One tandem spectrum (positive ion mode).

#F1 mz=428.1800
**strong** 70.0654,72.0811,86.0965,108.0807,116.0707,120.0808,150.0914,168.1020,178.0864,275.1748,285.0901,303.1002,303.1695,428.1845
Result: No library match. Formula candidates: C22H26N3O6+, score 0.09. By mass alone: 150.0914 C9H12NO+, 120.0808 C8H10N+, 116.0707 C5H10NO2+, 108.0807 C7H10N+, 86.0965 C5H12N+, 72.0811 C4H10N+, 70.0654 C4H8N+. Possible markers: 120.0808 (phenylalanine immonium), 86.0965 (leucine or isoleucine immonium), 70.0654 (proline immonium). tR 2.2 min.

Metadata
Source given for the study: environmental samples
Acquired on: Q Exactive
Preparation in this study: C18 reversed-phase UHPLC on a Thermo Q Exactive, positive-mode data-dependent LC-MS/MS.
Study design: Untargeted LC-MS/MS metabolomics of environmental samples from the Earth Microbiome Project 500 (EMP500) sample set. The runs are samples spread over plates, plus blanks, washes and standard mixes.
Method: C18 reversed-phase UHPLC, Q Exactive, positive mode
Title: EMP 500 Metabolomics
Keywords: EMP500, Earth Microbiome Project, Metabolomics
